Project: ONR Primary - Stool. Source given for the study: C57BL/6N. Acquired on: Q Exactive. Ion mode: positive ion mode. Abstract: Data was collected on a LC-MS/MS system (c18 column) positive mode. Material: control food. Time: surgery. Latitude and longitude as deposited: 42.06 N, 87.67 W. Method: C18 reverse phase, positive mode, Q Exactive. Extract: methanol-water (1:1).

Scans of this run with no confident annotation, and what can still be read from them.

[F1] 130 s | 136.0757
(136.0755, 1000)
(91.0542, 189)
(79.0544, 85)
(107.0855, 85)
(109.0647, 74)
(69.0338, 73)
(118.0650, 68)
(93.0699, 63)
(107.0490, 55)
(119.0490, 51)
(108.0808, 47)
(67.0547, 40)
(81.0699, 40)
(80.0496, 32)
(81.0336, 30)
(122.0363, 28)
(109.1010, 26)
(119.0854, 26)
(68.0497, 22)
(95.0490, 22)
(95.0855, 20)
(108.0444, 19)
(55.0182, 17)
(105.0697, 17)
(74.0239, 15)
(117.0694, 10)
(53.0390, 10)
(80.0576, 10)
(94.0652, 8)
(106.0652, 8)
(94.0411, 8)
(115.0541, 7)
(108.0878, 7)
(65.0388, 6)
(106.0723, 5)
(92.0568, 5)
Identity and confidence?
Composition C8H10NO+; not identified further. A better scan would help confirm this.
Peak formulas, by exact mass: 53.0390 C4H5+ loss of C4H5NO; 55.0182 C3H3O+ loss of C5H7N; 67.0547 C5H7+ loss of C3H3NO; 68.0497 C4H6N+ loss of C4H4O; 69.0338 C4H5O+ loss of C4H5N; 79.0544 C6H7+ loss of C2H3NO; 80.0496 C5H6N+ loss of C3H4O; 81.0336 C5H5O+ loss of C3H5N; 81.0699 C6H9+ loss of C2HNO; 91.0542 C7H7+ loss of CH3NO; 93.0699 C7H9+ loss of HNCO; 94.0652 C6H8N+ loss of C2H2O; 95.0490 C6H7O+ loss of C2H3N; 106.0652 C7H8N+ loss of CH2O; 107.0490 C7H7O+ loss of CH3N; 108.0444 C6H6NO+ loss of C2H4; 108.0808 C7H10N+ loss of CO; 109.0647 C7H9O+ loss of HCN; 118.0650 C8H8N+ loss of H2O; 119.0490 C8H7O+ loss of NH3; 136.0755 C8H10NO+ (precursor)

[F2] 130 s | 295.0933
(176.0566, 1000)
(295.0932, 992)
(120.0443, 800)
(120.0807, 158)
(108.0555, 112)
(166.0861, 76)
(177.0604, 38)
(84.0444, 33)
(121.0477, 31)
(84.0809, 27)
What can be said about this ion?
Composition C14H11N6O2+; not identified further.
Possible structures for C14H12N6O3 [M+H-H2O]+ (probability): Pteroic acid, Nc1nc(O)c2nc(CNc3ccc(C(=O)O)cc3)cnc2n1, p=30%; something else, p=70%
Peak formulas, by exact mass: 108.0555 C5H6N3+ loss of C9H5N3O2; 120.0443 C7H6NO+ loss of C7H5N5O; 176.0566 C7H6N5O+ loss of C7H5NO; 295.0932 C14H11N6O2+ (precursor)

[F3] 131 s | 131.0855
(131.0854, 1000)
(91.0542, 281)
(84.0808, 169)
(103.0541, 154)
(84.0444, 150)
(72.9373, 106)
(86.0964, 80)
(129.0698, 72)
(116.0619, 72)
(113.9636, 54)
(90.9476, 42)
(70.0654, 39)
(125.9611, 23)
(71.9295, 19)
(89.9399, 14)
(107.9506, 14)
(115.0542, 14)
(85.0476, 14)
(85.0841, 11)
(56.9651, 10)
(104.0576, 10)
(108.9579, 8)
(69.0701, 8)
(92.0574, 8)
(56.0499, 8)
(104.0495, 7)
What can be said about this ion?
Precursor loses C2H4 to 103.0541. By mass alone: 129.0698 C10H9+, 103.0541 C8H7+, 91.0542 C7H7+. Often a marker: 91.0542 (benzyl or tropylium); isomers are possible.

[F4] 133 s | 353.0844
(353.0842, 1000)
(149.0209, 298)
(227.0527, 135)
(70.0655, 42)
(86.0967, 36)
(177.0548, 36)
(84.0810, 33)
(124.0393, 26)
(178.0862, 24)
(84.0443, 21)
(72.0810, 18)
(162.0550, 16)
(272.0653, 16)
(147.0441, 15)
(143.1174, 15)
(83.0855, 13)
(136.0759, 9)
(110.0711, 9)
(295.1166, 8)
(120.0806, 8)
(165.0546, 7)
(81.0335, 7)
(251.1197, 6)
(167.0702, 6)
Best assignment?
By mass alone: 124.0393 C6H6NO2+, 86.0967 C5H12N+, 84.0810 C5H10N+, 84.0443 C4H6NO+, 72.0810 C4H10N+, 70.0655 C4H8N+.

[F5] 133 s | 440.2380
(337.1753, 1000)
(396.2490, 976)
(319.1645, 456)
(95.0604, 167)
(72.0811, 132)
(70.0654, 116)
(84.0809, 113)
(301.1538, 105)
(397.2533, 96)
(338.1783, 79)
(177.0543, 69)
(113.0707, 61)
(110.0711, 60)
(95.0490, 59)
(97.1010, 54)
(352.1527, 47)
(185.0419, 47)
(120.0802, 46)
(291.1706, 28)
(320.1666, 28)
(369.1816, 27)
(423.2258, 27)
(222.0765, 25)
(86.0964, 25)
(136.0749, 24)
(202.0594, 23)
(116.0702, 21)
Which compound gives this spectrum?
Tentative formulas, best first: C21H34N3O7+, score 0.22. Precursor loses CO2 to 396.2490. By mass alone: 113.0707 C5H9N2O+, 110.0711 C5H8N3+, 97.1010 C7H13+, 95.0604 C5H7N2+, 95.0490 C6H7O+, 84.0809 C5H10N+, 72.0811 C4H10N+, 70.0654 C4H8N+.

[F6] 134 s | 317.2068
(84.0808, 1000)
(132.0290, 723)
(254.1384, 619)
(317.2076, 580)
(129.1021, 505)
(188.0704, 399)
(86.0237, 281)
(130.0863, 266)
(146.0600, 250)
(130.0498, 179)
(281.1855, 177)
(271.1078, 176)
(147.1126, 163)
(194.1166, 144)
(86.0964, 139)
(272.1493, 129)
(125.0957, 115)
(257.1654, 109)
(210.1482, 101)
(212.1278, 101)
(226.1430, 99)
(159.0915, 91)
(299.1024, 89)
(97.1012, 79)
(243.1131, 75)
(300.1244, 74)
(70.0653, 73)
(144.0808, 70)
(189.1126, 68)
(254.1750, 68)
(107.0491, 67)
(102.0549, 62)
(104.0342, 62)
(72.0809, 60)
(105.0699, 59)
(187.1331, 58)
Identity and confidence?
Likely formula C15H28N2O5 ([M+H]+, ion C15H29N2O5+). A better scan would help confirm this.
Possible structures for C15H28N2O5 [M+H]+ (probability): 9-[[(1S)-5-amino-1-carboxypentyl]amino]-9-oxononanoic acid, NCCCCC(NC(=O)CCCCCCCC(=O)O)C(=O)O (in silico), p=10%; something else, p=90%
Peak formulas, by exact mass: 70.0653 C4H8N+; 72.0809 C4H10N+; 84.0808 C5H10N+; 86.0237 C3H4NO2+; 86.0964 C5H12N+; 97.1012 C7H13+; 102.0549 C4H8NO2+; 104.0342 C3H6NO3+; 105.0699 C8H9+; 107.0491 C7H7O+; 125.0957 C8H13O+ loss of C7H16N2O4; 129.1021 C6H13N2O+ loss of C9H16O4; 130.0498 C5H8NO3+ loss of C10H21NO2; 130.0863 C6H12NO2+ loss of C9H17NO3; 132.0290 C4H6NO4+ loss of C11H23NO; 144.0808 C10H10N+ loss of C5H19NO5; 146.0600 C9H8NO+ loss of C6H21NO4; 147.1126 C6H15N2O2+ loss of C9H14O3; 159.0915 C10H11N2+ loss of C5H18O5; 187.1331 C10H19O3+ loss of C5H10N2O2; 189.1126 C9H17O4+ loss of C6H12N2O; 210.1482 C12H20NO2+ loss of C3H9NO3; 212.1278 C11H18NO3+ loss of C4H11NO2; 226.1430 C12H20NO3+ loss of C3H9NO2; 254.1384 C13H20NO4+ loss of C2H9NO; 254.1750 C14H24NO3+ loss of CH5NO2; 272.1493 C13H22NO5+ loss of C2H7N; 281.1855 C15H25N2O3+ loss of 2 H2O; 317.2076 C15H29N2O5+ (precursor)

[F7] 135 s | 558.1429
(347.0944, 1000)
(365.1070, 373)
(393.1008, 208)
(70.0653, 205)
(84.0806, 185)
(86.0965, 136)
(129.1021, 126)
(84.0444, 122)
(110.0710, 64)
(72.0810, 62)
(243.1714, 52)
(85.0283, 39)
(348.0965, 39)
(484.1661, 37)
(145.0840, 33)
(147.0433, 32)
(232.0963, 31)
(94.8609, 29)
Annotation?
Likely formula C21H29NO15 ([M+Na]+, ion C21H29NNaO15+). A better scan would help confirm this.
Possible structures for C21H29NO15 [M+Na]+ (probability): COc1ccc2c(c1)OC(OC1OC(COC3OC(CO)C(O)C(O)C3O)C(O)C(O)C1O)C(=O)N2O (in silico), p=6%; COc1ccc2c(c1)OC(OC1OC(CO)C(OC3OC(CO)C(O)C(O)C3O)C(O)C1O)C(=O)N2O (in silico), p=4%; something else, p=90%
Peak formulas, by exact mass: 70.0653 C4H8N+; 72.0810 C4H10N+; 84.0444 C4H6NO+; 84.0806 C5H10N+; 86.0965 C5H12N+; 243.1714 C15H24NaO+; 347.0944 C12H20NaO10+; 365.1070 C14H21O11+ loss of C7H8NNaO4; 393.1008 C13H22NaO12+ loss of C8H7NO3

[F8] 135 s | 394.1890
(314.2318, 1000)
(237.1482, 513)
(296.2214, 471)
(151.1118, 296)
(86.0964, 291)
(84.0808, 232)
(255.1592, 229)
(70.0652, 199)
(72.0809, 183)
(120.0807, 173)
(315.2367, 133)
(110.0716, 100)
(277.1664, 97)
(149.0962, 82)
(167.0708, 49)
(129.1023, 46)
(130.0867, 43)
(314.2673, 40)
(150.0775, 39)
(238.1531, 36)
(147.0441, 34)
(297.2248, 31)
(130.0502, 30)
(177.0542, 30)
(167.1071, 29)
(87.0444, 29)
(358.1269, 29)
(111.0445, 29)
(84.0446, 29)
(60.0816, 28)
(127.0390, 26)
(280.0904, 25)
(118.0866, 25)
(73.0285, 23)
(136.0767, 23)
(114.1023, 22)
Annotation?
Tentative formulas, best first: C17H32NO7S+, score 0.41. Precursor loses SO3 to 314.2318. By mass alone: 151.1118 C10H15O+, 149.0962 C10H13O+, 120.0807 C8H10N+, 86.0964 C5H12N+, 84.0808 C5H10N+, 72.0809 C4H10N+, 70.0652 C4H8N+. Often a marker: 120.0807 (phenylalanine immonium), 86.0964 (leucine or isoleucine immonium), 84.0808 (lysine or pipecolate immonium); isomers are possible.

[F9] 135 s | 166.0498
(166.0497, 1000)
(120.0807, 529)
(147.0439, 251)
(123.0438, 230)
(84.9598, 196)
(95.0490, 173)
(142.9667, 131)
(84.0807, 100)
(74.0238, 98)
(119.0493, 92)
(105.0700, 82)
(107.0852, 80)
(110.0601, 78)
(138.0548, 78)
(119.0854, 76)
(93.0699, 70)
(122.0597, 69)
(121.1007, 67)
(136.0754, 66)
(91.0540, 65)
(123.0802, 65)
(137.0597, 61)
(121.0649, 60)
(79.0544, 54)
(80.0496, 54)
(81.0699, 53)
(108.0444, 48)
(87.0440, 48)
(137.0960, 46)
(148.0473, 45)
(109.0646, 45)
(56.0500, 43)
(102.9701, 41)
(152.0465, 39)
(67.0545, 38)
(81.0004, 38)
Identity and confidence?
Best ion formula, uncertain: C8H8NO3+. Possibly formed in the source.

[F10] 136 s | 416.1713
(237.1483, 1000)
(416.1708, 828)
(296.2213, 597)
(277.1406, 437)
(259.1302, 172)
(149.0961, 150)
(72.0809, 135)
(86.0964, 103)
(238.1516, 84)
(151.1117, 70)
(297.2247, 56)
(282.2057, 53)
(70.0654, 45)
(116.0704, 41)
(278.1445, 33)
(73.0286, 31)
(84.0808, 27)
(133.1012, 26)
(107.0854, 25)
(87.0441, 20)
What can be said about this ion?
By mass alone: 151.1117 C10H15O+, 149.0961 C10H13O+, 86.0964 C5H12N+, 72.0809 C4H10N+.

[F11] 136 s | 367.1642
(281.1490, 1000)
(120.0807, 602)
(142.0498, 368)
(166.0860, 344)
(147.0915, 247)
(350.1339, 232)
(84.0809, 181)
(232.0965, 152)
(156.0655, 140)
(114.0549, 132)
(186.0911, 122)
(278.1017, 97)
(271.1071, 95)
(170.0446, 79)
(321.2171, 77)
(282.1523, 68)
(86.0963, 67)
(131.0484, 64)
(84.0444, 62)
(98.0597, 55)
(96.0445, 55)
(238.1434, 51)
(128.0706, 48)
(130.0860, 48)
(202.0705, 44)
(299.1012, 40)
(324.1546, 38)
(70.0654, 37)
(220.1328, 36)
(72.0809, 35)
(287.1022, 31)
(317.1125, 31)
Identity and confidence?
Tentative formulas, best first: C21H23N2O4+, score 0.83. If right, neutral C21H22N2O4, [M+H]+. Under C21H23N2O4+: fragments: 271.1071 C15H15N2O3+, 232.0965 C13H14NO3+, 186.0911 C12H12NO+, 170.0446 C7H8NO4+, 166.0860 C9H12NO2+, 156.0655 C7H10NO3+, 147.0915 C9H11N2+, 142.0498 C6H8NO3+, 131.0484 C9H7O+, 130.0860 C6H12NO2+, 128.0706 C6H10NO2+, 120.0807 C8H10N+, 114.0549 C5H8NO2+, 98.0597 C5H8NO+, 96.0445 C5H6NO+, 86.0963 C5H12N+, 84.0809 C5H10N+, 84.0444 C4H6NO+.

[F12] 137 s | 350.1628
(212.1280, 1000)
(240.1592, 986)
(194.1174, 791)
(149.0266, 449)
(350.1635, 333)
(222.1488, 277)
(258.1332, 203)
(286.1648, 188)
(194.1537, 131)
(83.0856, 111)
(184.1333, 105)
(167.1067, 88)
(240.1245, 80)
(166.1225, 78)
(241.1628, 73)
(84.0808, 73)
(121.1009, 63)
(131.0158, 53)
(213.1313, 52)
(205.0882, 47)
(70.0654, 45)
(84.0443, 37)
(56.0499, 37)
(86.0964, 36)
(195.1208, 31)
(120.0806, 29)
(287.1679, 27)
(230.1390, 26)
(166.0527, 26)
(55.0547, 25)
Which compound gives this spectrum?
Tentative formulas, best first: C15H28NO6S+, score 0.84; C17H25N3O3P+, score 0.09. If right, neutral C15H27NO6S, [M+H]+. Under C15H28NO6S+: fragment formulas: 286.1648 C14H24NO5+, 258.1332 C12H20NO5+, 240.1592 C13H22NO3+, 222.1488 C13H20NO2+, 212.1280 C11H18NO3+, 194.1537 C12H20NO+, 194.1174 C11H16NO2+, 184.1333 C10H18NO2+, 167.1067 C10H15O2+, 166.1225 C10H16NO+, 149.0266 C5H9O3S+, 131.0158 C5H7O2S+, 121.1009 C9H13+, 84.0808 C5H10N+, 83.0856 C6H11+, 70.0654 C4H8N+.

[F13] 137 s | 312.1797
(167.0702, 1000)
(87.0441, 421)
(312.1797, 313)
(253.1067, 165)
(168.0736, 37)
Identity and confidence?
Likely formula C16H26NO5 ([M]+, ion C16H26NO5+).
Peak formulas, by exact mass: 87.0441 C4H7O2+; 167.0702 C9H11O3+ loss of C7H15NO2; 253.1067 C13H17O5+ loss of C3H9N; 312.1797 C16H26NO5+ (precursor)

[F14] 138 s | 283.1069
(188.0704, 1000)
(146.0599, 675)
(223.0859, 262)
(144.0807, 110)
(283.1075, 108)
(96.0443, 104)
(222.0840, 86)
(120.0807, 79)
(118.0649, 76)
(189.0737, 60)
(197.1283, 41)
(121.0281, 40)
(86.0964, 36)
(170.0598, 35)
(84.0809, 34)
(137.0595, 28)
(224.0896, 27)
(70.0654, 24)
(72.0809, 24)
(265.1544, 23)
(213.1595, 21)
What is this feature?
Composition C16H15N2O3+; not identified further. A better scan would help confirm this.
Possible structures for C16H15N2O3 [M]+ (probability): O=C(O)C(Cc1c[nH]c2ccccc12)[n+]1cccc(O)c1 (in silico), p=18%; something else, p=82%
Peak formulas, by exact mass: 96.0443 C5H6NO+ loss of C11H9NO2; 118.0649 C8H8N+ loss of C8H7NO3; 120.0807 C8H10N+ loss of C8H5NO3; 121.0281 C7H5O2+ loss of C9H10N2O; 144.0807 C10H10N+ loss of C6H5NO3; 146.0599 C9H8NO+ loss of C7H7NO2; 188.0704 C11H10NO2+ loss of C5H5NO; 223.0859 C14H11N2O+ loss of C2H4O2; 283.1075 C16H15N2O3+ (precursor)

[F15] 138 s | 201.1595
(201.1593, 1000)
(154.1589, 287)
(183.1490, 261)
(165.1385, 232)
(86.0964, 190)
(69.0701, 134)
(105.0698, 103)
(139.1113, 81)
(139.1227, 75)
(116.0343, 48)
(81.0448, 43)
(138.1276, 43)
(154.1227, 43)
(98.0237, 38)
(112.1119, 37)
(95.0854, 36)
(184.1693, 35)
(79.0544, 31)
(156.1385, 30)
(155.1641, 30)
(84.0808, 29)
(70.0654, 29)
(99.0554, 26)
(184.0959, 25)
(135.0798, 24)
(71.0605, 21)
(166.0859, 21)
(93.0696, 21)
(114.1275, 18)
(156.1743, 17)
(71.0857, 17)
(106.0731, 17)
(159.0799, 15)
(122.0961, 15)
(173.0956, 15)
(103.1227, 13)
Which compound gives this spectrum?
Likely formula C10H20N2O2 ([M+H]+, ion C10H21N2O2+).
Peak formulas, by exact mass: 69.0701 C5H9+ loss of C5H12N2O2; 70.0654 C4H8N+ loss of C6H13NO2; 71.0605 C3H7N2+ loss of C7H14O2; 71.0857 C5H11+ loss of C5H10N2O2; 79.0544 C6H7+ loss of C4H14N2O2; 81.0448 C4H5N2+ loss of C6H16O2; 84.0808 C5H10N+ loss of C5H11NO2; 86.0964 C5H12N+ loss of C5H9NO2; 93.0696 C7H9+ loss of C3H12N2O2; 95.0854 C7H11+ loss of C3H10N2O2; 98.0237 C4H4NO2+ loss of C6H17N; 99.0554 C4H7N2O+ loss of C6H14O; 103.1227 C5H15N2+ loss of C5H6O2; 105.0698 C8H9+ loss of C2H12N2O2; 112.1119 C7H14N+ loss of C3H7NO2; 114.1275 C7H16N+ loss of C3H5NO2; 122.0961 C8H12N+ loss of C2H9NO2; 138.1276 C9H16N+ loss of CH5NO2; 139.1113 C9H15O+ loss of CH6N2O; 139.1227 C8H15N2+ loss of C2H6O2; 154.1227 C9H16NO+ loss of CH5NO; 156.1385 C9H18NO+ loss of CH3NO; 165.1385 C10H17N2+ loss of 2 H2O; 183.1490 C10H19N2O+ loss of H2O; 201.1593 C10H21N2O2+ (precursor)

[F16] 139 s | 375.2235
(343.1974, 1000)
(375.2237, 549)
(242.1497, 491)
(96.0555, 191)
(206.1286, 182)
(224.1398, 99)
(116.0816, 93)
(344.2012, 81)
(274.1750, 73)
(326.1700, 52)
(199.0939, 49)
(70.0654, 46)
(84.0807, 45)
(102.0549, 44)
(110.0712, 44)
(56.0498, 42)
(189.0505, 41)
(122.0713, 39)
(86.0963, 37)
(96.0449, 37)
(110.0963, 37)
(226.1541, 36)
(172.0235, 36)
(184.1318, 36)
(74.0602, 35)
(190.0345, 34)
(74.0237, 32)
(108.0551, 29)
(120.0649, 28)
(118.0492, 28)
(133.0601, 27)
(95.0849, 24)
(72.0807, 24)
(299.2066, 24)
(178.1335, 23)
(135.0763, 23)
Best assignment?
Best ion formula, uncertain: C16H31N4O6+.
Possible structures for C16H30N4O6 [M+H]+ (probability): CCCC12N(COC)C(=O)N(COC)C1(C)N(COC)C(=O)N2COC, p=10%; something else, p=90%
Peak formulas, by exact mass: 56.0498 C3H6N+; 70.0654 C4H8N+; 84.0807 C5H10N+; 96.0555 C4H6N3+; 102.0549 C4H8NO2+; 110.0712 C5H8N3+; 116.0816 C4H10N3O+; 189.0505 C6H9N2O5+ loss of C10H22N2O; 206.1286 C11H16N3O+ loss of C5H15NO5; 224.1398 C11H18N3O2+ loss of C5H13NO4; 242.1497 C11H20N3O3+ loss of C5H11NO3; 274.1750 C12H24N3O4+ loss of C4H7NO2; 326.1700 C15H24N3O5+ loss of CH7NO; 343.1974 C15H27N4O5+ loss of CH4O; 375.2237 C16H31N4O6+ (precursor)
